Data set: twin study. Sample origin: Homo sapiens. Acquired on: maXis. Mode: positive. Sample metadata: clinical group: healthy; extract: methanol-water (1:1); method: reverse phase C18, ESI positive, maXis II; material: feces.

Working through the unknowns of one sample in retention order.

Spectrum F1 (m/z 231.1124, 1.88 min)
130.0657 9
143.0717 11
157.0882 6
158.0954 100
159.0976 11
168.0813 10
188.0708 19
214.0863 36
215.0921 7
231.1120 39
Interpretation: Likely Tetrahydroharman-3-carboxylic acid, CC1NC(C(=O)O)Cc2c1[nH]c1ccccc21 (C13H14N2O2, [M+H]+). Class: Harmala alkaloids. A better scan would help confirm this.
Annotated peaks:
m/z 143.0717 C10H9N+•
m/z 158.0954 C11H12N+ (loss of C2H3NO2)
m/z 188.0708 C11H10NO2+ (loss of C2H5N)
m/z 214.0863 C13H12NO2+ (loss of NH3)
m/z 231.1120 precursor
Chance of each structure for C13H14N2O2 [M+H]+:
Tetrahydroharman-3-carboxylic acid, CC1NC(C(=O)O)Cc2c1[nH]c1ccccc21, p=0.80
something else, p=0.20

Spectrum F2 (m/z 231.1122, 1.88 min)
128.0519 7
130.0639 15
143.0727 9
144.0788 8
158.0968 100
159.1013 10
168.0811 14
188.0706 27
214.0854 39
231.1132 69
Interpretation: Likely Tetrahydroharman-3-carboxylic acid, CC1NC(C(=O)O)Cc2c1[nH]c1ccccc21 (C13H14N2O2, [M+H]+). A better scan would help confirm this.
Annotated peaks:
m/z 130.0639 C9H8N+ indolylmethyl (quinolinium)
m/z 158.0968 C11H12N+ (loss of C2H3NO2)
m/z 168.0811 C12H10N+ (loss of CH5NO2)
m/z 188.0706 C11H10NO2+ (loss of C2H5N)
m/z 214.0854 C13H12NO2+ (loss of NH3)
m/z 231.1132 precursor
Chance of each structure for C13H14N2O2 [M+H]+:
Tetrahydroharman-3-carboxylic acid, CC1NC(C(=O)O)Cc2c1[nH]c1ccccc21, p=0.80
something else, p=0.20

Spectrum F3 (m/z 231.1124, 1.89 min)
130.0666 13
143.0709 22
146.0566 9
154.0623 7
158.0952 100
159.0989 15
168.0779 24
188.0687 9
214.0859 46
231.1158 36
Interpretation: Likely Tetrahydroharman-3-carboxylic acid, CC1NC(C(=O)O)Cc2c1[nH]c1ccccc21 (C13H14N2O2, [M+H]+). Class: Harmala alkaloids. A better scan would help confirm this.
Annotated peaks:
m/z 158.0952 C11H12N+ (loss of C2H3NO2)
m/z 214.0859 C13H12NO2+ (loss of NH3)
Chance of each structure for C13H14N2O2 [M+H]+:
Tetrahydroharman-3-carboxylic acid, CC1NC(C(=O)O)Cc2c1[nH]c1ccccc21, p=0.80
something else, p=0.20

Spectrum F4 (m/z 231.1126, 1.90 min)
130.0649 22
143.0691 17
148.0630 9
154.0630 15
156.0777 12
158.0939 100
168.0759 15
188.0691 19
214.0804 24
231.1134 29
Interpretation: Ion formula C13H15N2O2+; adduct and structure open. A better scan would help confirm this. Much of the strong signal is not assigned to this ion.

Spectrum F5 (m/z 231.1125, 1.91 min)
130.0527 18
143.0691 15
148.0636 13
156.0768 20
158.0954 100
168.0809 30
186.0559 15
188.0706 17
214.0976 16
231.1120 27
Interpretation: Likely formula C13H14N2O2 ([M+H]+, ion C13H15N2O2+).

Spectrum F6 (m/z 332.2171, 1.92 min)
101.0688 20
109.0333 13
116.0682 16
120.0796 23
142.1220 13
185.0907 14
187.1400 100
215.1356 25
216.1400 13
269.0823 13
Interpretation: Ion formula probably C15H30N3O5+. A better scan would help confirm this.

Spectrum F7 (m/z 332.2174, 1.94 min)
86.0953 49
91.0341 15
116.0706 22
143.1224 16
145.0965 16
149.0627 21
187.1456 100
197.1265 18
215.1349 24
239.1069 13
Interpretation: Ion formula probably C15H30N3O5+. A better scan would help confirm this.

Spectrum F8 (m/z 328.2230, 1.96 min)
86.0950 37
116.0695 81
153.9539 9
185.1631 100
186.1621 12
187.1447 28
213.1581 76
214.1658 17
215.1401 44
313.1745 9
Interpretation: Likely formula C16H29N3O4 ([M+H]+, ion C16H30N3O4+). Class: Carboxylic acids and derivatives.
Annotated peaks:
m/z 116.0695 C5H10NO2+
m/z 213.1581 C11H21N2O2+ (loss of C5H9NO2)
m/z 215.1401 C13H17N3+•
Chance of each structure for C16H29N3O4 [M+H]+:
Ile-Val-Pro, CCC(C)C(N)C(=O)NC(C(=O)N1CCCC1C(=O)O)C(C)C, p=0.15
Leu-Val-Pro, CC(C)CC(N)C(=O)NC(C(=O)N1CCCC1C(=O)O)C(C)C, p=0.14
Val-Leu-Pro, CC(C)CC(NC(=O)C(N)C(C)C)C(=O)N1CCCC1C(=O)O, p=0.09
Val-Ile-Pro, CCC(C)C(NC(=O)C(N)C(C)C)C(=O)N1CCCC1C(=O)O, p=0.08
something else, p=0.54

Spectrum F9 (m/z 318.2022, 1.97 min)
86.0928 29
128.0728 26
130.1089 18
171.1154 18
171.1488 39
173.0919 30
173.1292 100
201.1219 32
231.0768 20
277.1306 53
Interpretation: Ion formula probably C14H28N3O5+. A better scan would help confirm this.

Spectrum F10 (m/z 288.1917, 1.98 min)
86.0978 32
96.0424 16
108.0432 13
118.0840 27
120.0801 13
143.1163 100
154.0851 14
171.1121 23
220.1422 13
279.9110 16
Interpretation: Ion formula C13H26N3O4+; adduct and structure open. A better scan would help confirm this. Much of the strong signal is not assigned to this ion.

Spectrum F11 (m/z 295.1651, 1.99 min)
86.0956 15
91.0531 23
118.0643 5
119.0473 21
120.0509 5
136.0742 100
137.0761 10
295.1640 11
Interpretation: Ion formula C15H23N2O4+; adduct and structure open. A better scan would help confirm this.

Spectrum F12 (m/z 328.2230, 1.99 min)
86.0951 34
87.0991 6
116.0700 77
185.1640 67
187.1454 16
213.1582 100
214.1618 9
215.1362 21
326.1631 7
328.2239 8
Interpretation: Likely formula C16H29N3O4 ([M+H]+, ion C16H30N3O4+). A better scan would help confirm this.
Annotated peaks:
m/z 86.0951 C5H12N+
m/z 116.0700 C5H10NO2+
m/z 185.1640 C10H21N2O+ (loss of C6H9NO3)
m/z 213.1582 C11H21N2O2+ (loss of C5H9NO2)
m/z 328.2239 precursor
Chance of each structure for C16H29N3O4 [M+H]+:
Leu-Val-Pro, CC(C)CC(N)C(=O)NC(C(=O)N1CCCC1C(=O)O)C(C)C, p=0.12
Ile-Val-Pro, CCC(C)C(N)C(=O)NC(C(=O)N1CCCC1C(=O)O)C(C)C, p=0.11
Val-Leu-Pro, CC(C)CC(NC(=O)C(N)C(C)C)C(=O)N1CCCC1C(=O)O, p=0.10
Val-Ile-Pro, CCC(C)C(NC(=O)C(N)C(C)C)C(=O)N1CCCC1C(=O)O, p=0.10
something else, p=0.57

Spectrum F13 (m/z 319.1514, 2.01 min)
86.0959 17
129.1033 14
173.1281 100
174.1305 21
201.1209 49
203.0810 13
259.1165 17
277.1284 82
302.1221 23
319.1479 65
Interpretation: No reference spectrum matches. Formula candidates: C14H19N6O3+ (score 0.61, explains 51%). If right, neutral C14H18N6O3, [M+H]+. Assuming C14H19N6O3+: fragments: 277.1284 C13H17N4O3+, 203.0810 C11H11N2O2+, 86.0959 C5H12N+.

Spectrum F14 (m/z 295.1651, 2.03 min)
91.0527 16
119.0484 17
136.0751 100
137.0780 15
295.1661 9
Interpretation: Likely formula C15H22N2O4 ([M+H]+, ion C15H23N2O4+). Class: Carboxylic acids and derivatives. A better scan would help confirm this.
Annotated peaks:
m/z 119.0484 C8H7O+ (loss of C7H16N2O3)
m/z 136.0751 C8H10NO+ (loss of C7H13NO3)
m/z 295.1661 precursor

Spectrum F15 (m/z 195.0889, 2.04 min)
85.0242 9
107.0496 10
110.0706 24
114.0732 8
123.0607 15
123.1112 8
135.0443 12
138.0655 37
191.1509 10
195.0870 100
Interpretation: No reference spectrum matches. No formula scored well. Small ions: 138.0655 C6H8N3O+, 110.0706 C5H8N3+. Possible markers: 110.0706 (histidine immonium).

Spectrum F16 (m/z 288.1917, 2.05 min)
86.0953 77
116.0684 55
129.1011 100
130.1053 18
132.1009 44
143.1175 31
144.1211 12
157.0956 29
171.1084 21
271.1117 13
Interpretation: Ion formula probably C13H26N3O4+. Class: Carboxylic acids and derivatives.
Annotated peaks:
m/z 86.0953 C5H12N+
m/z 129.1011 C6H13N2O+ (loss of C7H13NO3)
m/z 132.1009 C6H14NO2+ (loss of C7H12N2O2)
m/z 143.1175 C7H15N2O+ (loss of C6H11NO3)
m/z 157.0956 C7H13N2O2+ (loss of C6H13NO2)
Chance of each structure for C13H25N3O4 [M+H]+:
Gly-Val-Ile, CCC(C)C(NC(=O)C(NC(=O)CN)C(C)C)C(=O)O, p=0.12
Gly-Ile-Val, CCC(C)C(NC(=O)CN)C(=O)NC(C(=O)O)C(C)C, p=0.06
Gly-Val-Leu, CC(C)CC(NC(=O)C(NC(=O)CN)C(C)C)C(=O)O, p=0.04
Gly-Leu-Val, CC(C)CC(NC(=O)CN)C(=O)NC(C(=O)O)C(C)C, p=0.04
something else, p=0.74

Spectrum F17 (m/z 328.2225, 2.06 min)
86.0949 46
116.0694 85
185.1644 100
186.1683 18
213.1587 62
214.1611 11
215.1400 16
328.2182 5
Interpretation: [M+H]+ of C16H29N3O4; a weak lead is Ile-Val-Pro, CCC(C)C(N)C(=O)NC(C(=O)N1CCCC1C(=O)O)C(C)C or something close to it. Class: Carboxylic acids and derivatives.
Annotated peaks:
m/z 116.0694 C5H10NO2+
m/z 185.1644 C10H21N2O+ (loss of C6H9NO3)
m/z 213.1587 C11H21N2O2+ (loss of C5H9NO2)
m/z 215.1400 C13H17N3+•
m/z 328.2182 precursor
Chance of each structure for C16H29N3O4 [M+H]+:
Val-Leu-Pro, CC(C)CC(NC(=O)C(N)C(C)C)C(=O)N1CCCC1C(=O)O, p=0.29
Val-Ile-Pro, CCC(C)C(NC(=O)C(N)C(C)C)C(=O)N1CCCC1C(=O)O, p=0.14
Ile-Val-Pro, CCC(C)C(N)C(=O)NC(C(=O)N1CCCC1C(=O)O)C(C)C, p=0.06
Leu-Val-Pro, CC(C)CC(N)C(=O)NC(C(=O)N1CCCC1C(=O)O)C(C)C, p=0.05
something else, p=0.46

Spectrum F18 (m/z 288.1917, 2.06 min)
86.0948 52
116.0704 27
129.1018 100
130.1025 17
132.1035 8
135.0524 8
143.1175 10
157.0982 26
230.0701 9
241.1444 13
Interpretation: Ion formula probably C13H26N3O4+. Class: Carboxylic acids and derivatives.
Annotated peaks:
m/z 116.0704 C5H10NO2+ (loss of C8H16N2O2)
m/z 129.1018 C6H13N2O+ (loss of C7H13NO3)
m/z 143.1175 C7H15N2O+ (loss of C6H11NO3)
Chance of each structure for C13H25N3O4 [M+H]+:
Gly-Val-Ile, CCC(C)C(NC(=O)C(NC(=O)CN)C(C)C)C(=O)O, p=0.12
Val-Gly-Ile, CCC(C)C(NC(=O)CNC(=O)C(N)C(C)C)C(=O)O, p=0.08
Gly-Ile-Val, CCC(C)C(NC(=O)CN)C(=O)NC(C(=O)O)C(C)C, p=0.06
Gly-Val-Leu, CC(C)CC(NC(=O)C(NC(=O)CN)C(C)C)C(=O)O, p=0.04
something else, p=0.70

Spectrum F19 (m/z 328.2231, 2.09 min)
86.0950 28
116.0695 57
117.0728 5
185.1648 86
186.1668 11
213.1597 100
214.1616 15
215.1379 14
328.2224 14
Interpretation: [M+H]+ of C16H29N3O4; a weak lead is Ile-Val-Pro, CCC(C)C(N)C(=O)NC(C(=O)N1CCCC1C(=O)O)C(C)C or something close to it. Class: Carboxylic acids and derivatives.
Annotated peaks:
m/z 116.0695 C5H10NO2+
m/z 185.1648 C10H21N2O+ (loss of C6H9NO3)
m/z 213.1597 C11H21N2O2+ (loss of C5H9NO2)
m/z 215.1379 C10H19N2O3+ (loss of C6H11NO)
m/z 328.2224 precursor
Chance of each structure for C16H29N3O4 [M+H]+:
Val-Leu-Pro, CC(C)CC(NC(=O)C(N)C(C)C)C(=O)N1CCCC1C(=O)O, p=0.29
Val-Ile-Pro, CCC(C)C(NC(=O)C(N)C(C)C)C(=O)N1CCCC1C(=O)O, p=0.14
Ile-Val-Pro, CCC(C)C(N)C(=O)NC(C(=O)N1CCCC1C(=O)O)C(C)C, p=0.06
Leu-Val-Pro, CC(C)CC(N)C(=O)NC(C(=O)N1CCCC1C(=O)O)C(C)C, p=0.05
something else, p=0.46

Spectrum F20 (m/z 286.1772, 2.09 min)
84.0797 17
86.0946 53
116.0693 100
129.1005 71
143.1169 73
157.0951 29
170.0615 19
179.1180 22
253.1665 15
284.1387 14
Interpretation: Ion formula probably C13H24N3O4+. A better scan would help confirm this.

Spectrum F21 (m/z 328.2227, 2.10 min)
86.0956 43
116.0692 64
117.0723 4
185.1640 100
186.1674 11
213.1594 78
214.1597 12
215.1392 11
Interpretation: [M+H]+ of C16H29N3O4; a weak lead is Ile-Val-Pro, CCC(C)C(N)C(=O)NC(C(=O)N1CCCC1C(=O)O)C(C)C or something close to it.
Annotated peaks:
m/z 86.0956 C5H12N+
m/z 116.0692 C5H10NO2+
m/z 185.1640 C10H21N2O+ (loss of C6H9NO3)
m/z 213.1594 C11H21N2O2+ (loss of C5H9NO2)
Chance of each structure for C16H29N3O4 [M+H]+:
Val-Leu-Pro, CC(C)CC(NC(=O)C(N)C(C)C)C(=O)N1CCCC1C(=O)O, p=0.29
Val-Ile-Pro, CCC(C)C(NC(=O)C(N)C(C)C)C(=O)N1CCCC1C(=O)O, p=0.14
Ile-Val-Pro, CCC(C)C(N)C(=O)NC(C(=O)N1CCCC1C(=O)O)C(C)C, p=0.06
Leu-Val-Pro, CC(C)CC(N)C(=O)NC(C(=O)N1CCCC1C(=O)O)C(C)C, p=0.05
something else, p=0.46

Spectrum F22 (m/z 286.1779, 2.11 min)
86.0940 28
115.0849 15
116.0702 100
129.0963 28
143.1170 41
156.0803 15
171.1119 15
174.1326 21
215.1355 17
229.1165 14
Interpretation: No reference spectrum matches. No formula scored well. Small ions: 156.0803 C11H10N+, 116.0702 C5H10NO2+.

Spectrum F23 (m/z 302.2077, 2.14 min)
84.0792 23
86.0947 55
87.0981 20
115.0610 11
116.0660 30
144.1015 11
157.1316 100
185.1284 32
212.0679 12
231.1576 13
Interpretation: Ion formula C14H28N3O4+; adduct and structure open. A better scan would help confirm this. Much of the strong signal is not assigned to this ion.

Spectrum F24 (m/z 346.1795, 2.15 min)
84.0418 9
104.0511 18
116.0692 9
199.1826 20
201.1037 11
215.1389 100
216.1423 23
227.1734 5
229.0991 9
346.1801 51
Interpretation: Ion formula probably C15H28N3O4S+.
Annotated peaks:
m/z 116.0692 C5H10NO2+
m/z 215.1389 C10H19N2O3+ (loss of C5H9NOS)
m/z 229.0991 C10H17N2O2S+ (loss of C5H11NO2)
m/z 346.1801 precursor
Chance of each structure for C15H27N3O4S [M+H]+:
Met-Pro-Val, CSCCC(N)C(=O)N1CCCC1C(=O)NC(C(=O)O)C(C)C, p=0.32
CCCC(NC(=O)C1CCCN1C(=O)C(N)CCSC)C(=O)O (in silico), p=0.03
something else, p=0.65

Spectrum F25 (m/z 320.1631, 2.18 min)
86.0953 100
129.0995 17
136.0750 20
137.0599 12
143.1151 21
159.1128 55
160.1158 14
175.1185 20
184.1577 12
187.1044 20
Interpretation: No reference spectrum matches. No formula scored well. Small ions: 137.0599 C8H9O2+, 136.0750 C8H10NO+. Possible markers: 136.0750 (tyrosine immonium).

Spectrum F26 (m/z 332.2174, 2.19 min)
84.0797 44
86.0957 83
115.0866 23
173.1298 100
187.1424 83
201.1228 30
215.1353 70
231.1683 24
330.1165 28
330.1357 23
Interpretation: Ion formula C15H30N3O5+; adduct and structure open.

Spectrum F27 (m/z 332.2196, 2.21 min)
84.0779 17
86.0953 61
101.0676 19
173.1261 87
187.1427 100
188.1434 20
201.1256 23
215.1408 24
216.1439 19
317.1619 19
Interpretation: Ion formula C15H30N3O5+; adduct and structure open. A better scan would help confirm this.

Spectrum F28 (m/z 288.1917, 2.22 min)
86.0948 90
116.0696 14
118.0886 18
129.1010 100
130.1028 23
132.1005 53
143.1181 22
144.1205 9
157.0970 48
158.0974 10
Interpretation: Likely formula C13H25N3O4 ([M+H]+, ion C13H26N3O4+). A better scan would help confirm this.
Annotated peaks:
m/z 116.0696 C5H10NO2+ (loss of C8H16N2O2)
m/z 129.1010 C6H13N2O+ (loss of C7H13NO3)
m/z 132.1005 C6H14NO2+ (loss of C7H12N2O2)
m/z 143.1181 C7H15N2O+ (loss of C6H11NO3)
m/z 157.0970 C7H13N2O2+ (loss of C6H13NO2)
Chance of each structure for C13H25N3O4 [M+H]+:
Gly-Val-Ile, CCC(C)C(NC(=O)C(NC(=O)CN)C(C)C)C(=O)O, p=0.14
Gly-Val-Leu, CC(C)CC(NC(=O)C(NC(=O)CN)C(C)C)C(=O)O, p=0.09
something else, p=0.77

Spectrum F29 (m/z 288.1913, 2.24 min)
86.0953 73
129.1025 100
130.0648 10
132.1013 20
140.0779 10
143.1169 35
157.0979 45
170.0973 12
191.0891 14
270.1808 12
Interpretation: Ion formula probably C13H26N3O4+. Class: Carboxylic acids and derivatives.
Annotated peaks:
m/z 86.0953 C5H12N+
m/z 129.1025 C6H13N2O+ (loss of C7H13NO3)
m/z 130.0648 C9H8N+ (loss of C4H18N2O4)
m/z 132.1013 C6H14NO2+ (loss of C7H12N2O2)
m/z 143.1169 C7H15N2O+ (loss of C6H11NO3)
m/z 270.1808 C13H24N3O3+ (loss of H2O)
Chance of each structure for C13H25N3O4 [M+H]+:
Gly-Val-Ile, CCC(C)C(NC(=O)C(NC(=O)CN)C(C)C)C(=O)O, p=0.10
Gly-Val-Leu, CC(C)CC(NC(=O)C(NC(=O)CN)C(C)C)C(=O)O, p=0.08
Gly-Ile-Val, CCC(C)C(NC(=O)CN)C(=O)NC(C(=O)O)C(C)C, p=0.04
something else, p=0.78

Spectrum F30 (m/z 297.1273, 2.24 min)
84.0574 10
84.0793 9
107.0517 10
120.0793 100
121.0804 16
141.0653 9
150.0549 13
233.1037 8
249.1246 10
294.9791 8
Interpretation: Ion formula probably C14H21N2O3S+.

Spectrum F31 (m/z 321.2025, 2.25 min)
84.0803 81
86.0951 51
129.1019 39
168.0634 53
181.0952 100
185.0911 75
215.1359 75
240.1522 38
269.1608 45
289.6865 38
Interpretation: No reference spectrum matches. No formula scored well. Small ions: 129.1019 C6H13N2O+, 84.0803 C5H10N+. Possible markers: 84.0803 (lysine or pipecolate immonium).

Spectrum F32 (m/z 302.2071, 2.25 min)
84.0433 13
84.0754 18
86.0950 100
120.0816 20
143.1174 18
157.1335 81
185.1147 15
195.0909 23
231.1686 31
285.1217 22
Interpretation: Likely formula C14H27N3O4 ([M+H]+, ion C14H28N3O4+).

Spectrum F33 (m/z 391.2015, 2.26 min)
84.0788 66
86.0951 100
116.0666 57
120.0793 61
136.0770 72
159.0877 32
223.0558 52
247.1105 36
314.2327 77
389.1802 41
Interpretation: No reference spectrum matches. No formula scored well.

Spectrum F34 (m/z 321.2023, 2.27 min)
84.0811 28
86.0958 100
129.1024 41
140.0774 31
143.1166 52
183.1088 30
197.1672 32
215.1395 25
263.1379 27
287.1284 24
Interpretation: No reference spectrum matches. No formula scored well. Small ions: 129.1024 C6H13N2O+, 86.0958 C5H12N+, 84.0811 C5H10N+. Possible markers: 86.0958 (leucine or isoleucine immonium), 84.0811 (lysine or pipecolate immonium).
